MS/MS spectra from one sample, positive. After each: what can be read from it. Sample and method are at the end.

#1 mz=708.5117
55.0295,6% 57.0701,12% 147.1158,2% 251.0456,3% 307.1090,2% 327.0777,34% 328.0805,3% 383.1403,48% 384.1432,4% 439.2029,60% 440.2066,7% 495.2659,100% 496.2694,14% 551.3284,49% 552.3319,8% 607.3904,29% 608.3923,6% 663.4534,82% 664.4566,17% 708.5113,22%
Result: By mass alone: 57.0701 C4H9+, 55.0295 C2H3N2+. Formula: undetermined. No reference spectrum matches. RT 14.9 min.

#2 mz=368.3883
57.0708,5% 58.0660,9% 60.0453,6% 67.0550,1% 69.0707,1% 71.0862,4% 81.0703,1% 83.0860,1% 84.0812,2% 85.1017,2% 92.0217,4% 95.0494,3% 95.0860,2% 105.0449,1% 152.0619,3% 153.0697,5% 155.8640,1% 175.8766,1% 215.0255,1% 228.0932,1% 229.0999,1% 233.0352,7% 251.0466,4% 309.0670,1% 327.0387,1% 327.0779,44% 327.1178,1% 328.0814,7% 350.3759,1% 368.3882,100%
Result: Ion formula probably C24H50NO+. The call may need more than this one scan. RT 14.9 min.

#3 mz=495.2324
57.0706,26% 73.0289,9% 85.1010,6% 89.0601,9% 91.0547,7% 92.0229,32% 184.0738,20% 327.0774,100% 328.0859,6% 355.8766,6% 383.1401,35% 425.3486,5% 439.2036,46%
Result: By mass alone: 91.0547 C7H7+, 89.0601 C4H9O2+, 85.1010 C6H13+, 73.0289 C3H5O2+, 57.0706 C4H9+. Formula: undetermined. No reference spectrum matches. RT 15.0 min.

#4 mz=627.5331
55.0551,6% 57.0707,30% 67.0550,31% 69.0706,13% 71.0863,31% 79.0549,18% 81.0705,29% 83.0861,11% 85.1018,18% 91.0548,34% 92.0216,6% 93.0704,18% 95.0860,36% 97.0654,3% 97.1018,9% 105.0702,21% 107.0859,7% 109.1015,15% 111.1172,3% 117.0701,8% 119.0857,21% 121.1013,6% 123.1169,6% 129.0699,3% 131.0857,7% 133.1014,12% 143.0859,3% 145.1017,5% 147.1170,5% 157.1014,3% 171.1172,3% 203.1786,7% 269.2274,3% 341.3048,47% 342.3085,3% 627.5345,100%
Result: Ion formula probably C41H71O4+. RT 15.0 min.
Peak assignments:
- 627.5345 = precursor
- 269.2274 = C20H29+
- 171.1172 = C13H15+
- 157.1014 = C12H13+
- 147.1170 = C11H15+
- 145.1017 = C11H13+
- 143.0859 = C11H11+
- 133.1014 = C10H13+
- 131.0857 = C10H11+
- 129.0699 = C10H9+
- 123.1169 = C9H15+
- 121.1013 = C9H13+
- 119.0857 = C9H11+
- 117.0701 = C9H9+
- 111.1172 = C8H15+
- 109.1015 = C8H13+
- 107.0859 = C8H11+
- 105.0702 = C8H9+
- 97.1018 = C7H13+
- 97.0654 = C6H9O+
- 95.0860 = C7H11+
- 93.0704 = C7H9+
- 91.0548 = C7H7+
- 85.1018 = C6H13+
- 83.0861 = C6H11+
- 81.0705 = C6H9+
- 79.0549 = C6H7+
- 71.0863 = C5H11+
- 69.0706 = C5H9+
- 67.0550 = C5H7+
- 57.0707 = C4H9+
- 55.0551 = C4H7+

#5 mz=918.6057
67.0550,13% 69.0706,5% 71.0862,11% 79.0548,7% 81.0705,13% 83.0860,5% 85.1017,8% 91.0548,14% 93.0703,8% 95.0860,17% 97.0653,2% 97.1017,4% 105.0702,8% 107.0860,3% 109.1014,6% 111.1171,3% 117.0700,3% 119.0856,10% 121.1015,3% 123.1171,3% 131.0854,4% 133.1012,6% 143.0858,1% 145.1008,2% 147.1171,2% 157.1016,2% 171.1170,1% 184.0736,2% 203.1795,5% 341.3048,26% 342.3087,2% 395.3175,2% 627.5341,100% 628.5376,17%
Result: Ion formula probably C48H89NO13P+. RT 15.0 min.

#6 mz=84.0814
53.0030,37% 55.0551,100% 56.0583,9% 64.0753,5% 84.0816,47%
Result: Ion formula probably C5H10N+. RT 15.0 min.
Peak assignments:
- 84.0816 = precursor
- 55.0551 = C4H7+

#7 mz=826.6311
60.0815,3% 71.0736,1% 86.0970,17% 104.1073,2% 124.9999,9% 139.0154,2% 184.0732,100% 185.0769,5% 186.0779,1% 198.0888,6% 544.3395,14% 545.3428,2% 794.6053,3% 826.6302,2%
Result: Ion formula probably C47H89NO8P+. RT 15.0 min.
Peak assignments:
- 826.6302 = precursor
- 198.0888 = C6H17NO4P+
- 184.0732 = C5H15NO4P+
- 124.9999 = C2H6O4P+
- 86.0970 = C5H12N+

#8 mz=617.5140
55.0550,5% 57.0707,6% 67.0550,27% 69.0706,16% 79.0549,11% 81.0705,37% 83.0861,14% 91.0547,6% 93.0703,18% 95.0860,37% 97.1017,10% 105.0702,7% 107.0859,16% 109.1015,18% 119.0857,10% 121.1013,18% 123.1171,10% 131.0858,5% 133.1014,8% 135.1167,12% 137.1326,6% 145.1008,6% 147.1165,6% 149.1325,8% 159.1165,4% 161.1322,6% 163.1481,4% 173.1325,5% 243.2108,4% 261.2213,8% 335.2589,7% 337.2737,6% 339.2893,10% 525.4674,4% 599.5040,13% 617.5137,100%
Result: Ion formula probably C39H69O5+. RT 15.0 min.
Peak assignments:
- 617.5137 = precursor
- 599.5040 = C39H67O4+
- 525.4674 = C36H61O2+
- 339.2893 = C21H39O3+
- 337.2737 = C21H37O3+
- 335.2589 = C21H35O3+
- 261.2213 = C18H29O+
- 243.2108 = C18H27+
- 173.1325 = C13H17+
- 163.1481 = C12H19+
- 161.1322 = C12H17+
- 159.1165 = C12H15+
- 149.1325 = C11H17+
- 147.1165 = C11H15+
- 145.1008 = C11H13+
- 137.1326 = C10H17+
- 135.1167 = C10H15+
- 133.1014 = C10H13+
- 131.0858 = C10H11+
- 123.1171 = C9H15+
- 121.1013 = C9H13+
- 119.0857 = C9H11+
- 109.1015 = C8H13+
- 107.0859 = C8H11+
- 105.0702 = C8H9+
- 97.1017 = C7H13+
- 95.0860 = C7H11+
- 93.0703 = C7H9+
- 91.0547 = C7H7+
- 83.0861 = C6H11+
- 81.0705 = C6H9+
- 79.0549 = C6H7+
- 69.0706 = C5H9+
- 67.0550 = C5H7+
- 57.0707 = C4H9+
- 55.0550 = C4H7+

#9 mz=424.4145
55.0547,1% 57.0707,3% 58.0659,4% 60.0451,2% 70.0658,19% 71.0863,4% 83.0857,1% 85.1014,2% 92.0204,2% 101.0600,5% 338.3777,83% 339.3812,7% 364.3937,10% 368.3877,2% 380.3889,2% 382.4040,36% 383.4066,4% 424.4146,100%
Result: Ion formula probably C27H54NO2+. RT 15.1 min.

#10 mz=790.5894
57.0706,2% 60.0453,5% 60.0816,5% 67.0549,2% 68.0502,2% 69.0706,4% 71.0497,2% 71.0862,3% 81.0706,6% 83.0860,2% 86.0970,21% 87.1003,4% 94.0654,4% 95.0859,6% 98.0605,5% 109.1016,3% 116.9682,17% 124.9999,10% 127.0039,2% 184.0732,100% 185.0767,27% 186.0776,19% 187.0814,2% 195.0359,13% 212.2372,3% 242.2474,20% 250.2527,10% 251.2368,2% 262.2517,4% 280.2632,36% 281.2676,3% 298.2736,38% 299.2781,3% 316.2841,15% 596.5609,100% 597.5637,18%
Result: By mass alone: 95.0859 C7H11+, 86.0970 C5H12N+, 81.0706 C6H9+. Formula: undetermined. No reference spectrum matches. RT 15.1 min.

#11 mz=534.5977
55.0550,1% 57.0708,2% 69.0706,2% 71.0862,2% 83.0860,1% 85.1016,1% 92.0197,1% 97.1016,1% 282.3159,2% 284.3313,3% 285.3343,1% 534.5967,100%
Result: By mass alone: 97.1016 C7H13+, 85.1016 C6H13+, 83.0860 C6H11+, 71.0862 C5H11+, 69.0706 C5H9+. Formula: undetermined. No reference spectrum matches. RT 15.1 min.

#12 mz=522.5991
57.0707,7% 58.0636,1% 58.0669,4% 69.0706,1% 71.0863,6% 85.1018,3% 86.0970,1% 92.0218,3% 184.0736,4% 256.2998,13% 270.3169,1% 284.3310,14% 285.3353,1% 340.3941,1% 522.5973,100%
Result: By mass alone: 85.1018 C6H13+, 71.0863 C5H11+. Formula: undetermined. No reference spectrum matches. RT 15.1 min.

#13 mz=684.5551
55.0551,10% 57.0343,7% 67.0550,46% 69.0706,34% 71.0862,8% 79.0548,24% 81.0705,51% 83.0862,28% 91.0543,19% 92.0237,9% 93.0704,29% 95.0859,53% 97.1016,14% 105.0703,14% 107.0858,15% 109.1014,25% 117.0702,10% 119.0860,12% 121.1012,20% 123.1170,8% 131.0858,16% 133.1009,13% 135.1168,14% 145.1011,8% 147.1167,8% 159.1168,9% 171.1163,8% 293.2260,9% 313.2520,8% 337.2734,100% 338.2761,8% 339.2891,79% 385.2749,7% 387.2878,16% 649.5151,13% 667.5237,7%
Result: The ion is C43H74NO5+. RT 15.1 min.
Peak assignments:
- 385.2749 = C25H37O3+
- 159.1168 = C12H15+
- 147.1167 = C11H15+
- 145.1011 = C11H13+
- 135.1168 = C10H15+
- 133.1009 = C10H13+
- 131.0858 = C10H11+
- 123.1170 = C9H15+
- 121.1012 = C9H13+
- 119.0860 = C9H11+
- 117.0702 = C9H9+
- 109.1014 = C8H13+
- 107.0858 = C8H11+
- 105.0703 = C8H9+
- 97.1016 = C7H13+
- 95.0859 = C7H11+
- 93.0704 = C7H9+
- 91.0543 = C7H7+
- 83.0862 = C6H11+
- 81.0705 = C6H9+
- 79.0548 = C6H7+
- 71.0862 = C5H11+
- 69.0706 = C5H9+
- 67.0550 = C5H7+
- 57.0343 = C3H5O+
- 55.0551 = C4H7+

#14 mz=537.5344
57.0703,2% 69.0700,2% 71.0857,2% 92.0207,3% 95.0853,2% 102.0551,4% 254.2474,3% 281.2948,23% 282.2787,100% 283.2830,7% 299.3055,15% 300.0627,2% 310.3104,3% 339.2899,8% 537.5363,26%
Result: The ion is C34H69N2O2+. RT 15.1 min.

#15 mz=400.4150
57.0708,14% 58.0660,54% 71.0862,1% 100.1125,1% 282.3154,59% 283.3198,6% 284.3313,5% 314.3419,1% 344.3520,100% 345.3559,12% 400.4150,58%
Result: Ion C25H54NO2+, likely [M]+ of C25H54NO2; structure open. RT 15.2 min.

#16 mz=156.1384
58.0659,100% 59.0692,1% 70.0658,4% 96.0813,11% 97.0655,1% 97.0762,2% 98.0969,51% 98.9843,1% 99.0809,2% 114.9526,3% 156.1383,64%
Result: [M+H]+ of C9H17NO; best candidate, uncertain: Triacetonamine, CC1(C)CC(=O)CC(C)(C)N1. RT 15.2 min.
Peak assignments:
- 156.1383 = precursor
- 98.0969 = C6H12N+
- 96.0813 = C6H10N+
- 70.0658 = C4H8N+
- 58.0659 = C3H8N+
Possible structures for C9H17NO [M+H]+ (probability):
- Triacetonamine, CC1(C)CC(=O)CC(C)(C)N1 (66%)
- not listed (34%)

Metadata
Organism: Homo sapiens
Instrument: Q-Exactive MS
Study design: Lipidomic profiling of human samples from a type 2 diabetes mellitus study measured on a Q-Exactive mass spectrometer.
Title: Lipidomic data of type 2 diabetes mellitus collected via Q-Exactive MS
